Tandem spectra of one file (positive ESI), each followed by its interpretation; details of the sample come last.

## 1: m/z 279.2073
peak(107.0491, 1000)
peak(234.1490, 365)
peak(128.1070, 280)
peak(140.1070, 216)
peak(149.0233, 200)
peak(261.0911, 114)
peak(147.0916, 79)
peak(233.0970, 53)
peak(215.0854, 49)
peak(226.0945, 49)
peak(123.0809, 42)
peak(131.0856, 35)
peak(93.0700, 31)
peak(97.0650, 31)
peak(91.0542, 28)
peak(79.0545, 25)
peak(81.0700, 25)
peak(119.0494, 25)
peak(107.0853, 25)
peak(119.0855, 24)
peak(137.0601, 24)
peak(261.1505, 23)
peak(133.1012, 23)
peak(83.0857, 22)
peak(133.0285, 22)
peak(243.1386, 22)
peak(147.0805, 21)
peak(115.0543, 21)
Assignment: Losses from the precursor: C2H7N to 234.1490. Fragments with one fitting formula: 147.0916 C9H11N2+, 140.1070 C8H14NO+, 128.1070 C7H14NO+, 107.0491 C7H7O+. Tentative formulas, best first: C16H27N2O2+ (76% of fragment height). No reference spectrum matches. RT 219 s.

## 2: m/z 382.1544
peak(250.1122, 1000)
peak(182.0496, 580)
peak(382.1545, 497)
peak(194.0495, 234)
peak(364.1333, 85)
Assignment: C16H24N5O4S+; most likely C16H23N5O4S as [M+H]+. No structure assigned. Likely class: Purine nucleosides. RT 219 s.
Fragment ions: 382.1545 = C16H24N5O4S+ (precursor); 250.1122 = C11H16N5S+; 194.0495 = C7H8N5S+; 182.0496 = C6H8N5S+
Chance of each structure for C16H23N5O4S [M+H]+: 0.34 CSc1nc(NCC=C(C)C)c2ncn(C3OC(CO)C(O)C3O)c2n1; 0.16 C=C(C)CCNc1nc(SC)nc2c1ncn2C1OC(CO)C(O)C1O; 0.09 CSc1nc(NC=CC(C)C)c2ncn(C3OC(CO)C(O)C3O)c2n1; 0.04 CSc1nc2c(NCC=C(C)C)ncnc2n1C1OC(CO)C(O)C1O; 0.37 not listed

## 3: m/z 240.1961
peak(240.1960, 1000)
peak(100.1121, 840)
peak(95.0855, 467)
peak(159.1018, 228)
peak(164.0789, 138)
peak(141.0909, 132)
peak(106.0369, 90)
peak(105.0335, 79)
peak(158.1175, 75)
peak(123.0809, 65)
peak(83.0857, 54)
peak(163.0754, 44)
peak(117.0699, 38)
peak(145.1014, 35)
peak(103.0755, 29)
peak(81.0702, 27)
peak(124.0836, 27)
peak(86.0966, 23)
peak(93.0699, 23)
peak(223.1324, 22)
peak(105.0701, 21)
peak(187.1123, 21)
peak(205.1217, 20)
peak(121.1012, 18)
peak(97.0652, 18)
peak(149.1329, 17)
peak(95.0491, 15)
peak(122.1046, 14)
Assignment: Ion formula probably C14H26NO2+. RT 222 s.
Fragment ions: 240.1960 = C14H26NO2+ (precursor); 158.1175 = C8H16NO2+ (loss of C6H10); 145.1014 = C11H13+ (loss of C3H13NO2); 141.0909 = C8H13O2+ (loss of C6H13N); 117.0699 = C9H9+; 105.0335 = C7H5O+; 100.1121 = C6H14N+; 95.0855 = C7H11+; 83.0857 = C6H11+

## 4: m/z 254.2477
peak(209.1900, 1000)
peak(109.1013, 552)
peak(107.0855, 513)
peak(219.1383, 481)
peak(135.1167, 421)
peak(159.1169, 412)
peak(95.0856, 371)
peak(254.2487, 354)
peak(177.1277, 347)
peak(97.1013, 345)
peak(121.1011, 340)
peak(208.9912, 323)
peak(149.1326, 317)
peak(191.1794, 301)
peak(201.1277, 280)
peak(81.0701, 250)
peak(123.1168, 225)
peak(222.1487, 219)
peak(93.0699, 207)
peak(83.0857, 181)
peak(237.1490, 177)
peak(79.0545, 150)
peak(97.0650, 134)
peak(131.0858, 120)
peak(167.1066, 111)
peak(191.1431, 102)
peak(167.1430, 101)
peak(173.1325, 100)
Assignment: Ion formula C16H32NO+; adduct and structure open. A better scan would help confirm this. RT 222 s.
Fragment ions: 254.2487 = C16H32NO+ (precursor); 209.1900 = C14H25O+ (loss of C2H7N); 191.1794 = C14H23+ (loss of C2H9NO); 167.1430 = C11H19O+ (loss of C5H13N); 135.1167 = C10H15+; 123.1168 = C9H15+; 121.1011 = C9H13+; 109.1013 = C8H13+; 107.0855 = C8H11+; 97.1013 = C7H13+; 97.0650 = C6H9O+; 95.0856 = C7H11+; 93.0699 = C7H9+; 83.0857 = C6H11+; 81.0701 = C6H9+; 79.0545 = C6H7+
Chance of each structure for C16H28O [M+NH4]+: 0.16 3-methoxy-3,7,11-trimethyldodeca-1,6,10-triene, C=CC(C)(CCC=C(C)CCC=C(C)C)OC; 0.04 1-methoxy-3,7,11-trimethyldodeca-2,6,10-triene, COCC=C(C)CCC=C(C)CCC=C(C)C; 0.80 not listed

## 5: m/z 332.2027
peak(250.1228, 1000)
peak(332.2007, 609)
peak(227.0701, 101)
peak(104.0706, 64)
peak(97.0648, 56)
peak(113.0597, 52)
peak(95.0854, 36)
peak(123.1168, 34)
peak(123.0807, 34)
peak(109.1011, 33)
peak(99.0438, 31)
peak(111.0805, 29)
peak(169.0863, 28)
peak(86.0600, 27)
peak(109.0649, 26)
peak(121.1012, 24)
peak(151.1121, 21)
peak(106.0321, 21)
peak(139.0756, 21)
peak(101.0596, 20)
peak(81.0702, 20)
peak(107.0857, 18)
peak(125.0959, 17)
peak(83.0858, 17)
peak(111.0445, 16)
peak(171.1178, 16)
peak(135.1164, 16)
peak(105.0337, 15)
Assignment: Fragments with one fitting formula: 113.0597 C6H9O2+, 104.0706 C4H10NO2+, 97.0648 C6H9O+. No formula scored well. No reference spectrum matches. RT 225 s.

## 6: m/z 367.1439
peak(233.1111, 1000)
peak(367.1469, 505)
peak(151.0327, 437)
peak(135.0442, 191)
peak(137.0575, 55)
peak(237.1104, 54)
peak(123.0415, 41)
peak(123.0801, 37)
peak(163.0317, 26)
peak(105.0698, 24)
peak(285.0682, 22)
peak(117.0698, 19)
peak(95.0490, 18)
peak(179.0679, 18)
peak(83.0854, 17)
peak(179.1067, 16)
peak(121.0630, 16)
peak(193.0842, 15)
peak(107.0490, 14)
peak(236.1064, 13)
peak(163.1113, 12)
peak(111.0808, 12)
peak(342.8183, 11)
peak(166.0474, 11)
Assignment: Tentative formulas, best first: C16H23N4O4S+ (79% of fragment height). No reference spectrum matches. RT 226 s.

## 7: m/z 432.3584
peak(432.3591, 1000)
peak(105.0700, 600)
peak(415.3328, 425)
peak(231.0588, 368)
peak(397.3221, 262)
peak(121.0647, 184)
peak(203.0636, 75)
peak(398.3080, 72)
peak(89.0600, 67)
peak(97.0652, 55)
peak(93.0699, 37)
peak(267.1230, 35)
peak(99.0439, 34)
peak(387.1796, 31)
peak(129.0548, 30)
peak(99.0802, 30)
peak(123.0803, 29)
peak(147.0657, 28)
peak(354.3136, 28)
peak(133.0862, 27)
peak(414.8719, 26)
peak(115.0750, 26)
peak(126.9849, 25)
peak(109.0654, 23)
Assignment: Ion formula probably C26H46N3O2+. RT 228 s.
Fragment ions: 432.3591 = C26H46N3O2+ (precursor); 415.3328 = C26H43N2O2+ (loss of NH3); 397.3221 = C26H41N2O+ (loss of H2O + NH3); 121.0647 = C8H9O+; 115.0750 = C6H11O2+; 105.0700 = C8H9+; 99.0802 = C6H11O+; 99.0439 = C5H7O2+; 97.0652 = C6H9O+; 93.0699 = C7H9+

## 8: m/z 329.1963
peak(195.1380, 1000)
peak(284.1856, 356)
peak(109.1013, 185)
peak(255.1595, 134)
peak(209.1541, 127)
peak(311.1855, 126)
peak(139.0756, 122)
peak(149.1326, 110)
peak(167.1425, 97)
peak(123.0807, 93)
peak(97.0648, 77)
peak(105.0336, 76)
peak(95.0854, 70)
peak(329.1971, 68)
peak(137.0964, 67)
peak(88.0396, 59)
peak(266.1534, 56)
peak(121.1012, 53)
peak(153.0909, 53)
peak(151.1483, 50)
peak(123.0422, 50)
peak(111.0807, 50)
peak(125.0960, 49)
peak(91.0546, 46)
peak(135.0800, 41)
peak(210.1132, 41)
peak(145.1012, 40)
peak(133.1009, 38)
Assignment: C17H29O6+; most likely C17H28O6 as [M+H]+. No structure assigned. Another ion of the same compound would help confirm this. RT 229 s.
Fragment ions: 329.1971 = C17H29O6+ (precursor); 311.1855 = C17H27O5+ (loss of H2O); 255.1595 = C14H23O4+ (loss of C3H6O2); 209.1541 = C13H21O2+; 195.1380 = C12H19O2+; 167.1425 = C11H19O+; 153.0909 = C9H13O2+; 151.1483 = C11H19+; 149.1326 = C11H17+; 145.1012 = C11H13+; 139.0756 = C8H11O2+; 137.0964 = C9H13O+; 135.0800 = C9H11O+; 125.0960 = C8H13O+; 121.1012 = C9H13+; 111.0807 = C7H11O+; 109.1013 = C8H13+; 105.0336 = C7H5O+; 97.0648 = C6H9O+; 95.0854 = C7H11+; 91.0546 = C7H7+

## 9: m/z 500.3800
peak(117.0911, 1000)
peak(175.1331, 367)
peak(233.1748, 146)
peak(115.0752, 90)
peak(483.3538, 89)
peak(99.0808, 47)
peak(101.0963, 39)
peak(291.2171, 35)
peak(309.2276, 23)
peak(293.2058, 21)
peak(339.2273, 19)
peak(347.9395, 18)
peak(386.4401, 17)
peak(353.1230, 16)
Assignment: Likely PPG (8), CC(O)COC(C)COC(C)COC(C)COC(C)COC(C)COC(C)COC(C)CO (C24H50O9, [M+NH4]+). Likely class: Organooxygen compounds. RT 229 s.
Fragment ions: 483.3538 = C24H51O9+ (loss of NH3); 233.1748 = C12H25O4+; 175.1331 = C9H19O3+; 117.0911 = C6H13O2+; 115.0752 = C6H11O2+; 99.0808 = C6H11O+
Chance of each structure for C24H50O9 [M+NH4]+: 0.77 PPG (8), CC(O)COC(C)COC(C)COC(C)COC(C)COC(C)COC(C)COC(C)CO; 0.05 OCCCOCCCOCCCOCCCOCCCOCCCOCCCOCCCO; 0.04 CC(O)COC(C)COC(C)COC(C)COCC(C)OCC(C)OCC(C)OCC(C)O; 0.14 not listed

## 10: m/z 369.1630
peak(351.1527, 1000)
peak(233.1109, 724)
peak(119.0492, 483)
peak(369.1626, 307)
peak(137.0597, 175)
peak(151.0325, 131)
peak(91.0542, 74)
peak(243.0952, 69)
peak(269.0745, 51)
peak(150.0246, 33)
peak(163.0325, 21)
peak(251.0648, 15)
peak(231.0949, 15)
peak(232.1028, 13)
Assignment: C21H25N2O2S+; most likely C21H24N2O2S as [M+H]+. No structure assigned. RT 230 s.
Fragment ions: 369.1626 = C21H25N2O2S+ (precursor); 351.1527 = C21H23N2OS+ (loss of H2O); 269.0745 = C15H13N2OS+; 243.0952 = C14H15N2S+; 233.1109 = C13H17N2S+; 151.0325 = C7H7N2S+; 137.0597 = C8H9O2+; 119.0492 = C8H7O+; 91.0542 = C7H7+

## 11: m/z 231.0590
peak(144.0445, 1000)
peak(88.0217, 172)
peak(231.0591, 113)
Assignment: Tentatively 3-(4,5-dihydro-1,3-thiazole-2-carbonyl)-1H-indole, O=C(C1=NCCS1)c1c[nH]c2ccccc12 (C12H10N2OS, [M+H]+). RT 231 s.
Fragment ions: 231.0591 = C12H11N2OS+ (precursor); 144.0445 = C9H6NO+ (loss of C3H5NS); 88.0217 = C3H6NS+
Chance of each structure for C12H10N2OS [M+H]+: 0.56 3-(4,5-dihydro-1,3-thiazole-2-carbonyl)-1H-indole, O=C(C1=NCCS1)c1c[nH]c2ccccc12; 0.44 not listed

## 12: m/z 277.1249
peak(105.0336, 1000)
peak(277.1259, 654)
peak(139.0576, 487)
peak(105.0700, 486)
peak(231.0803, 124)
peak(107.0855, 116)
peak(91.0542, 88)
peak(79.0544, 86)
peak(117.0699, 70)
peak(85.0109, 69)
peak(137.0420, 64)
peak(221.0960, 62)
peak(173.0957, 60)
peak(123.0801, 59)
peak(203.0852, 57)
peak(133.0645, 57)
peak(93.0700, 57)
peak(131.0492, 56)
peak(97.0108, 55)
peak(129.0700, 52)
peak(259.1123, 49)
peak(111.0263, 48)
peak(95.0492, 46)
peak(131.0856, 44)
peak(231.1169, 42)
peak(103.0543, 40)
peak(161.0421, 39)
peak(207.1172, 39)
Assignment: C16H21O2S+; most likely C16H20O2S as [M+H]+. No structure assigned. RT 231 s.
Fragment ions: 277.1259 = C16H21O2S+ (precursor); 173.0957 = C12H13O+; 139.0576 = C8H11S+; 137.0420 = C8H9S+; 133.0645 = C9H9O+; 131.0856 = C10H11+; 131.0492 = C9H7O+; 129.0700 = C10H9+; 117.0699 = C9H9+; 111.0263 = C6H7S+; 107.0855 = C8H11+; 105.0700 = C8H9+; 105.0336 = C7H5O+; 97.0108 = C5H5S+; 95.0492 = C6H7O+; 93.0700 = C7H9+; 91.0542 = C7H7+; 85.0109 = C4H5S+; 79.0544 = C6H7+

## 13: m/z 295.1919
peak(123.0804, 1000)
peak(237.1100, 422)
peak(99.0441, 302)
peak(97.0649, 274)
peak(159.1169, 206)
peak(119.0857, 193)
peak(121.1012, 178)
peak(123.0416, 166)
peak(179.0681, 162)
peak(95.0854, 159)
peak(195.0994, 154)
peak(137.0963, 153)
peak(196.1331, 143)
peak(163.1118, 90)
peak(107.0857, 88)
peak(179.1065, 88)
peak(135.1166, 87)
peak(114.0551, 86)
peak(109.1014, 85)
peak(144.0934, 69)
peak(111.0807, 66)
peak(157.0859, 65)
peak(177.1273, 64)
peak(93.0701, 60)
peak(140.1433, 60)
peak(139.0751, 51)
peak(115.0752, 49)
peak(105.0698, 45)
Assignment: Fragments with one fitting formula: 163.1118 C11H15O+, 159.1169 C12H15+, 157.0859 C8H13O3+, 140.1433 C9H18N+, 137.0963 C9H13O+, 135.1166 C10H15+, 121.1012 C9H13+, 119.0857 C9H11+, 111.0807 C7H11O+, 109.1014 C8H13+, 107.0857 C8H11+, 99.0441 C5H7O2+, 97.0649 C6H9O+, 95.0854 C7H11+, 93.0701 C7H9+. No formula scored well. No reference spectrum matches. RT 231 s.

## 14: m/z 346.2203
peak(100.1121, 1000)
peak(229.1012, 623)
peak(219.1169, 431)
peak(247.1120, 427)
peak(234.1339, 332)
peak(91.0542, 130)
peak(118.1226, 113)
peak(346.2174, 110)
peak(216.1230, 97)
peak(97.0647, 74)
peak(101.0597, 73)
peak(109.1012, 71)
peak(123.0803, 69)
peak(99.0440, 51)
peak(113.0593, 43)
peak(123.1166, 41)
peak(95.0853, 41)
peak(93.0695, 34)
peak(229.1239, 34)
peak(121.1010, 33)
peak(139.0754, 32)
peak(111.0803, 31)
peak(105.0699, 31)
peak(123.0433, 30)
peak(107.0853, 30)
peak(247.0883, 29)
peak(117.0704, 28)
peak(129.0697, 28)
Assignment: Fragments with one fitting formula: 118.1226 C6H16NO+, 109.1012 C8H13+, 101.0597 C5H9O2+, 100.1121 C6H14N+, 99.0440 C5H7O2+, 97.0647 C6H9O+, 91.0542 C7H7+. No formula scored well. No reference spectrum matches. RT 234 s.

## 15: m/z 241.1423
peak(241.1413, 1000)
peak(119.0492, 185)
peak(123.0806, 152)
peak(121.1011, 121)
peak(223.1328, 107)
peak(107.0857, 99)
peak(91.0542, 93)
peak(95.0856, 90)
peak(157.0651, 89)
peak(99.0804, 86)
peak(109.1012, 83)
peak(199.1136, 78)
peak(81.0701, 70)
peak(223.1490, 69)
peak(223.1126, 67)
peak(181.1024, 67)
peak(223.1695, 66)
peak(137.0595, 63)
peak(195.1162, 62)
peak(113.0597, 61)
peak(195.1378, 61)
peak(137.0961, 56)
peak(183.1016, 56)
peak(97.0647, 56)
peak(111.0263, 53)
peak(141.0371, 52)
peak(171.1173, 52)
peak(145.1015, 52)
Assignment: Losses from the precursor: H2O to 223.1328, CH2O2 to 195.1378. Fragments with one fitting formula: 137.0961 C9H13O+, 121.1011 C9H13+, 113.0597 C6H9O2+, 109.1012 C8H13+, 107.0857 C8H11+, 99.0804 C6H11O+, 97.0647 C6H9O+, 95.0856 C7H11+, 91.0542 C7H7+, 81.0701 C6H9+. No formula scored well. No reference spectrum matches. RT 235 s.

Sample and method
Organism or sample type: Marinobacter
Instrument: Q Exactive
Preparation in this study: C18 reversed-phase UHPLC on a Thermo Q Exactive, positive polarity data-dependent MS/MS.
Treatment: iron 3 mM
Title: Bacterial inhibitory zone exp 20190118
MassIVE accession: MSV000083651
